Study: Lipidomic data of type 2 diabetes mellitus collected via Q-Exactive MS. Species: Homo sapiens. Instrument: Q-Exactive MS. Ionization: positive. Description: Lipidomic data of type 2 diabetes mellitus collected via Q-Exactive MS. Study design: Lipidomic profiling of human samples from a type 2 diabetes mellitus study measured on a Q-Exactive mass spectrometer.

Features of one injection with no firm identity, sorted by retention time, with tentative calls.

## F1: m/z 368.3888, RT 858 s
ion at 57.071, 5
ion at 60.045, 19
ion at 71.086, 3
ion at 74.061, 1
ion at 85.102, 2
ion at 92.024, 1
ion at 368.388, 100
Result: [M+H]+ of C24H49NO; a weak lead is N-docosylacetamide, CCCCCCCCCCCCCCCCCCCCCCNC(C)=O or something close to it. Class: Carboxylic acids and derivatives. Estimated probability 0.55.
Candidates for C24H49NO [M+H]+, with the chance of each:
N-docosylacetamide, CCCCCCCCCCCCCCCCCCCCCCNC(C)=O (0.55)
something else (0.45)
Peaks:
m/z 368.388 C24H50NO+ precursor
m/z 85.102 C6H13+
m/z 74.061 C3H8NO+
m/z 71.086 C5H11+
m/z 60.045 C2H6NO+
m/z 57.071 C4H9+

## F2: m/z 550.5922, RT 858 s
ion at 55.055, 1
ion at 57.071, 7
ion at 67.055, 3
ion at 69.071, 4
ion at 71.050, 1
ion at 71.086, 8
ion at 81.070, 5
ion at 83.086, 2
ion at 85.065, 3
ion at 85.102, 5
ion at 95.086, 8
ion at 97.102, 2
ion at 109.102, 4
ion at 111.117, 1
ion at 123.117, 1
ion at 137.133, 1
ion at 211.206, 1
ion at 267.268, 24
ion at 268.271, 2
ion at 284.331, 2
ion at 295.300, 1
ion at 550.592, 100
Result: The ion is C37H76NO+. Estimated probability 0.92.
Peaks:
m/z 550.592 C37H76NO+ precursor
m/z 295.300 C20H39O+
m/z 123.117 C9H15+
m/z 111.117 C8H15+
m/z 109.102 C8H13+
m/z 97.102 C7H13+
m/z 95.086 C7H11+
m/z 85.102 C6H13+
m/z 85.065 C5H9O+
m/z 83.086 C6H11+
m/z 81.070 C6H9+
m/z 71.086 C5H11+
m/z 69.071 C5H9+
m/z 67.055 C5H7+
m/z 57.071 C4H9+

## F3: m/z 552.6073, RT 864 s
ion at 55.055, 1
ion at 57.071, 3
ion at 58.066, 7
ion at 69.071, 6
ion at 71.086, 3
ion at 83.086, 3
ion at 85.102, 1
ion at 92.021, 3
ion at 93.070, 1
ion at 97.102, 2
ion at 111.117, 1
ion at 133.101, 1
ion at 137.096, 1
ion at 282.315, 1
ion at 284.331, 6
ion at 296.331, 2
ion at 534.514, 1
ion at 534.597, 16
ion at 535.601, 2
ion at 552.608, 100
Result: C37H78NO+; most likely C37H77NO as [M+H]+. No structure assigned.

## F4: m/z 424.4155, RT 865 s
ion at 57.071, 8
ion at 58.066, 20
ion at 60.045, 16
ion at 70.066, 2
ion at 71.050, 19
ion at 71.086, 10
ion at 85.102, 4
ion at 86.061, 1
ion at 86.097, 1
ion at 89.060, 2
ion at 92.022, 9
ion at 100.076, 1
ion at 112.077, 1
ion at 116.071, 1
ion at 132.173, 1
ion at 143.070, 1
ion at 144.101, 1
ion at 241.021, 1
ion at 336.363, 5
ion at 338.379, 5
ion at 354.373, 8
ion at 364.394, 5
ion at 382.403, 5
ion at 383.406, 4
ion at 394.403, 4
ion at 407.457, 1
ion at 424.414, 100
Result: Ion formula probably C27H54NO2+. This ion alone may not settle the call. Estimated probability 0.88.
Peaks:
m/z 424.414 C27H54NO2+ precursor
m/z 338.379 C23H48N+ loss of C4H6O2
m/z 116.071 C5H10NO2+
m/z 112.077 C6H10NO+
m/z 100.076 C5H10NO+
m/z 86.097 C5H12N+
m/z 86.061 C4H8NO+
m/z 85.102 C6H13+
m/z 71.086 C5H11+
m/z 71.050 C4H7O+
m/z 70.066 C4H8N+
m/z 60.045 C2H6NO+
m/z 58.066 C3H8N+
m/z 57.071 C4H9+

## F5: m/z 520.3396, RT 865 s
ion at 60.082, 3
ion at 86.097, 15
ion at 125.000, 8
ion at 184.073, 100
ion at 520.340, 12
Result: Likely the lipid LPC 18:2 (C26H50NO7P, [M+H]+). Estimated probability 0.84.
Peaks:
m/z 520.340 C26H51NO7P+ precursor
m/z 184.073 C5H15NO4P+
m/z 125.000 C2H6O4P+
m/z 86.097 C5H12N+

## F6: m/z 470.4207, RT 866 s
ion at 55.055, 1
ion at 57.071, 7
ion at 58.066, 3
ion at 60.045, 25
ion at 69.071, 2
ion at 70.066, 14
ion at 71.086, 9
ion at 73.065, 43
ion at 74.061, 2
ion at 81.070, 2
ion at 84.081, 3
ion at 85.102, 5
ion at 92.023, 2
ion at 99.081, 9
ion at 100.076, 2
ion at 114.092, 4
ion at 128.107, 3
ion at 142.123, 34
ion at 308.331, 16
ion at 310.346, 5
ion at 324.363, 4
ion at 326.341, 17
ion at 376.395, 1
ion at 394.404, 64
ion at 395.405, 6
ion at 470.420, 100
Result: C28H56NO4+; most likely C28H55NO4 as [M+H]+. No structure assigned. Estimated probability 0.82.
Peaks:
m/z 470.420 C28H56NO4+ precursor
m/z 324.363 C22H46N+
m/z 142.123 C8H16NO+
m/z 128.107 C7H14NO+
m/z 114.092 C6H12NO+
m/z 99.081 C6H11O+
m/z 85.102 C6H13+
m/z 84.081 C5H10N+
m/z 73.065 C4H9O+
m/z 71.086 C5H11+
m/z 70.066 C4H8N+
m/z 60.045 C2H6NO+
m/z 58.066 C3H8N+
m/z 57.071 C4H9+

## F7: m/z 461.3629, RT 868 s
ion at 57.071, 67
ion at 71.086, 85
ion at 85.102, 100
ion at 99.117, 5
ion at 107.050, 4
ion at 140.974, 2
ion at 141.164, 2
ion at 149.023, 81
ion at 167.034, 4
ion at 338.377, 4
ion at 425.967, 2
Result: [M+H]+ of C29H48O4; a weak lead is CC(C)CCCCCCCCOC(=O)c1ccccc1C(=O)OCCCCCCCC(C)C or something close to it. Estimated probability 0.51.
Candidates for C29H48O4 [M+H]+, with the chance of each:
CC(C)CCCCCCCCOC(=O)c1ccccc1C(=O)OCCCCCCCC(C)C (0.16)
1-O-decyl 2-O-undecyl benzene-1,2-dicarboxylate, CCCCCCCCCCCOC(=O)c1ccccc1C(=O)OCCCCCCCCCC (0.08)
CC(C)CCCCCCCCCCOC(=O)c1ccccc1C(=O)OCCCCCC(C)C (0.05)
1-O-decyl 2-O-(9-methyldecyl) benzene-1,2-dicarboxylate, CCCCCCCCCCOC(=O)c1ccccc1C(=O)OCCCCCCCCC(C)C (0.04)
2-O-(8-methylnonyl) 1-O-undecyl benzene-1,2-dicarboxylate, CCCCCCCCCCCOC(=O)c1ccccc1C(=O)OCCCCCCCC(C)C (0.03)
something else (0.64)
Peaks:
m/z 167.034 C8H7O4+
m/z 149.023 C8H5O3+
m/z 99.117 C7H15+
m/z 85.102 C6H13+
m/z 71.086 C5H11+
m/z 57.071 C4H9+

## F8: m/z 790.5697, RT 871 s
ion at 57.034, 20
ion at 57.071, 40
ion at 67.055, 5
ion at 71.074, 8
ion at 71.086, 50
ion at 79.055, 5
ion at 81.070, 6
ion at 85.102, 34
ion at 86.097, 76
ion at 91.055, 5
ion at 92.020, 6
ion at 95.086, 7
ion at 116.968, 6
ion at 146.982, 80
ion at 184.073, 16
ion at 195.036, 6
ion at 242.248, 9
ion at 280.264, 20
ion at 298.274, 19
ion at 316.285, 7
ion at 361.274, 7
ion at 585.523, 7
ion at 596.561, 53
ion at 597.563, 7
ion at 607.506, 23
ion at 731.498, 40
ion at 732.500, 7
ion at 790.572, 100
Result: Tentatively the lipid PC O-36:4 (C44H82NO7P, [M+Na]+). This ion alone may not settle the call. Estimated probability 0.58.
Peaks:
m/z 790.572 C44H82NNaO7P+ precursor
m/z 585.523 C37H70NaO3+
m/z 361.274 C21H38NaO3+
m/z 316.285 C18H38NO3+
m/z 280.264 C18H34NO+
m/z 146.982 C2H5NaO4P+
m/z 95.086 C7H11+
m/z 91.055 C7H7+
m/z 86.097 C5H12N+
m/z 85.102 C6H13+
m/z 81.070 C6H9+
m/z 79.055 C6H7+
m/z 71.086 C5H11+
m/z 67.055 C5H7+
m/z 57.071 C4H9+
m/z 57.034 C3H5O+

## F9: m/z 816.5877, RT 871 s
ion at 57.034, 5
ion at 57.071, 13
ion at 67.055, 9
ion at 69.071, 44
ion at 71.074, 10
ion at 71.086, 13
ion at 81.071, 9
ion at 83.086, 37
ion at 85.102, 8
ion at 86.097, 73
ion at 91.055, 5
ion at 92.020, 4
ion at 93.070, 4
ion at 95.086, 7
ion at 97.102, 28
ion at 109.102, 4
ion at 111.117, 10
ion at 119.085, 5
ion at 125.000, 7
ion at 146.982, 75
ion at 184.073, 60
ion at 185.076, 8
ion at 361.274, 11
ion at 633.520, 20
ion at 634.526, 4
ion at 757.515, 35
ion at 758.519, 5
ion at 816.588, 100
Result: Ion formula probably C46H84NNaO7P+. Class: Glycerophospholipids. Estimated probability 0.57.
Peaks:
m/z 816.588 C46H84NNaO7P+ precursor
m/z 757.515 C43H75NaO7P+ loss of C3H9N
m/z 361.274 C21H38NaO3+
m/z 146.982 C2H5NaO4P+
m/z 119.085 C9H11+
m/z 111.117 C8H15+
m/z 109.102 C8H13+
m/z 97.102 C7H13+
m/z 95.086 C7H11+
m/z 93.070 C7H9+
m/z 91.055 C7H7+
m/z 86.097 C5H12N+
m/z 85.102 C6H13+
m/z 83.086 C6H11+
m/z 81.071 C6H9+
m/z 71.086 C5H11+
m/z 69.071 C5H9+
m/z 67.055 C5H7+
m/z 57.071 C4H9+
m/z 57.034 C3H5O+

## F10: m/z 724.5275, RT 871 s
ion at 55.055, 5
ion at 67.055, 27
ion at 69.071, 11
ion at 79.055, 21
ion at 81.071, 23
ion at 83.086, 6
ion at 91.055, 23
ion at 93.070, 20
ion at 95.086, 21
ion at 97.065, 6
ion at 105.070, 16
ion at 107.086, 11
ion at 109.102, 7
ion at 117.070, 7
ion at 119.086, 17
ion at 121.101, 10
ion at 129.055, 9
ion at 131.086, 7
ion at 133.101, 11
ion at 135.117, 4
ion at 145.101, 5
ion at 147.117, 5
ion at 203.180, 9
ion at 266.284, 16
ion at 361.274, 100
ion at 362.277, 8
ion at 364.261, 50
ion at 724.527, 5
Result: The ion is C41H75NO7P+. Class: Glycerophospholipids. Estimated probability 1.00.
Peaks:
m/z 724.527 C41H75NO7P+ precursor
m/z 364.261 C22H36O4+•
m/z 203.180 C15H23+
m/z 147.117 C11H15+
m/z 145.101 C11H13+
m/z 135.117 C10H15+
m/z 133.101 C10H13+
m/z 131.086 C10H11+
m/z 129.055 C6H9O3+
m/z 121.101 C9H13+
m/z 119.086 C9H11+
m/z 117.070 C9H9+
m/z 109.102 C8H13+
m/z 107.086 C8H11+
m/z 105.070 C8H9+
m/z 97.065 C6H9O+
m/z 95.086 C7H11+
m/z 93.070 C7H9+
m/z 91.055 C7H7+
m/z 83.086 C6H11+
m/z 81.071 C6H9+
m/z 79.055 C6H7+
m/z 69.071 C5H9+
m/z 67.055 C5H7+
m/z 55.055 C4H7+

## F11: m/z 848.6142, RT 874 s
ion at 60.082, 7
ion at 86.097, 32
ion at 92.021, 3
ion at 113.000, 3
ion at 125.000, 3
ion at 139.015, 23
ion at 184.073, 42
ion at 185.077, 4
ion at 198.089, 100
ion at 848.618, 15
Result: C49H87NO8P+; most likely C49H86NO8P as [M+H]+. No structure assigned. This scan alone may not settle the call. Estimated probability 0.71.
Peaks:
m/z 848.618 C49H87NO8P+ precursor
m/z 198.089 C6H17NO4P+
m/z 184.073 C5H15NO4P+
m/z 139.015 C3H8O4P+
m/z 86.097 C5H12N+
m/z 60.082 C3H10N+

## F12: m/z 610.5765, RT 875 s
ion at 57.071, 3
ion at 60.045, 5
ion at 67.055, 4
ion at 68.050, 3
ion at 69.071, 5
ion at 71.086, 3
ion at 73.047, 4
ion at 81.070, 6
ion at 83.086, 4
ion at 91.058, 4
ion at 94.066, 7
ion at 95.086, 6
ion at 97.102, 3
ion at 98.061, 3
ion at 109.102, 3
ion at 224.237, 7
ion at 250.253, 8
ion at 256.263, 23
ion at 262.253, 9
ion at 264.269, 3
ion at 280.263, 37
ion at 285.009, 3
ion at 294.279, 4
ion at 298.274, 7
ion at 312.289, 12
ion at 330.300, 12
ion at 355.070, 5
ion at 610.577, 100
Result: Ion formula probably C38H76NO4+.

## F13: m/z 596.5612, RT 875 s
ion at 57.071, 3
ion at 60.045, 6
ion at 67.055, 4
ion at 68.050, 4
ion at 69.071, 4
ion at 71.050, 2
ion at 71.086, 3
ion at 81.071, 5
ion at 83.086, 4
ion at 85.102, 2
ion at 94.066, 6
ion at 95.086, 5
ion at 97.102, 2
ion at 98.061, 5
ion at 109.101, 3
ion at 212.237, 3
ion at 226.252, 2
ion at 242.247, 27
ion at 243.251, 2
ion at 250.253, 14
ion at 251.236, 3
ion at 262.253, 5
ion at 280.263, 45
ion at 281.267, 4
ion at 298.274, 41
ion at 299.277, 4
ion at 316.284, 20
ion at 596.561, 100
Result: Ion formula probably C37H74NO4+.

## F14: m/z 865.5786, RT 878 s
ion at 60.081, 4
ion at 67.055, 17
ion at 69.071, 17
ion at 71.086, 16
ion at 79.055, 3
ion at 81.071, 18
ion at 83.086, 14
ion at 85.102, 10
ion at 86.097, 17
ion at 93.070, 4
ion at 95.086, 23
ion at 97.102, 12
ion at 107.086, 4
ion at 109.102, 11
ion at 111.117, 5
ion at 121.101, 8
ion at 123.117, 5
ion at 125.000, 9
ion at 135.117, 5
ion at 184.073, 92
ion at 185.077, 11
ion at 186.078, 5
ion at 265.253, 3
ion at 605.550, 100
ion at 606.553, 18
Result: Small ions: 121.101 C9H13+, 111.117 C8H15+, 109.102 C8H13+, 97.102 C7H13+, 95.086 C7H11+, 86.097 C5H12N+, 85.102 C6H13+, 83.086 C6H11+, 81.071 C6H9+, 71.086 C5H11+, 69.071 C5H9+, 67.055 C5H7+. No formula scored well. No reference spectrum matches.

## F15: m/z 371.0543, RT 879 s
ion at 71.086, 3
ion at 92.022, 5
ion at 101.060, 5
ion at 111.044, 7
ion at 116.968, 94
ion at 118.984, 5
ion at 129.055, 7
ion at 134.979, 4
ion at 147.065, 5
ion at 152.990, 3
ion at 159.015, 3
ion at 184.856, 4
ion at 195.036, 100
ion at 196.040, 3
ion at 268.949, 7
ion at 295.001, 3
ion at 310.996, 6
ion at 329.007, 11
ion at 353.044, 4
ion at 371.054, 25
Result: Likely metal adduct ion. Estimated probability 0.78.

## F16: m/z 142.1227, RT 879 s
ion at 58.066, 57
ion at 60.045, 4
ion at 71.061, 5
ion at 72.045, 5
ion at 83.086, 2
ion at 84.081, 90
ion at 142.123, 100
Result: C8H16NO+; most likely C8H15NO as [M+H]+. No structure assigned. Estimated probability 0.72.
Peaks:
m/z 142.123 C8H16NO+ precursor
m/z 84.081 C5H10N+ loss of C3H6O
m/z 72.045 C3H6NO+ loss of C5H10
m/z 58.066 C3H8N+ loss of C5H8O

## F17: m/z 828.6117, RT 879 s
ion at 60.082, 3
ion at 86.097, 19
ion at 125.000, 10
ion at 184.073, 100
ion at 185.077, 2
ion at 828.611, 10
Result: Ion formula probably C46H87NO9P+. This ion alone may not settle the call. Estimated probability 0.51.
Peaks:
m/z 828.611 C46H87NO9P+ precursor
m/z 184.073 C5H15NO4P+
m/z 125.000 C2H6O4P+
m/z 86.097 C5H12N+

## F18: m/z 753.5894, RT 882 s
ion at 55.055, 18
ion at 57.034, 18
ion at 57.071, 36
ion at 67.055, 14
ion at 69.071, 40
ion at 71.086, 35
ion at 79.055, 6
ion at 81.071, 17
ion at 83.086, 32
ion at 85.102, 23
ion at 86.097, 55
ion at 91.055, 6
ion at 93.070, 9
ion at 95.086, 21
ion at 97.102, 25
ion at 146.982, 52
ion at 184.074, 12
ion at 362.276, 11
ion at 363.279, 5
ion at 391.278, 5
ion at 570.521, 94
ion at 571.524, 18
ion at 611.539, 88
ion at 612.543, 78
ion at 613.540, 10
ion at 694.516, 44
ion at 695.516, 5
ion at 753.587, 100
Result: Ion formula probably C41H83N2NaO6P+. Estimated probability 0.76.
Peaks:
m/z 753.587 C41H83N2NaO6P+ precursor
m/z 694.516 C38H74NNaO6P+ loss of C3H9N
m/z 146.982 C2H5NaO4P+
m/z 97.102 C7H13+
m/z 95.086 C7H11+
m/z 93.070 C7H9+
m/z 91.055 C7H7+
m/z 86.097 C5H12N+
m/z 85.102 C6H13+
m/z 83.086 C6H11+
m/z 81.071 C6H9+
m/z 79.055 C6H7+
m/z 71.086 C5H11+
m/z 69.071 C5H9+
m/z 67.055 C5H7+
m/z 57.071 C4H9+
m/z 57.034 C3H5O+
m/z 55.055 C4H7+

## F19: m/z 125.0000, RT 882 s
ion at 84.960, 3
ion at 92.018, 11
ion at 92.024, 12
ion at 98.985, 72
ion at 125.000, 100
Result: Ion formula probably C2H6O4P+. May be an in-source fragment. Estimated probability 0.50.
Peaks:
m/z 125.000 C2H6O4P+ precursor
m/z 98.985 H4O4P+ loss of C2H2
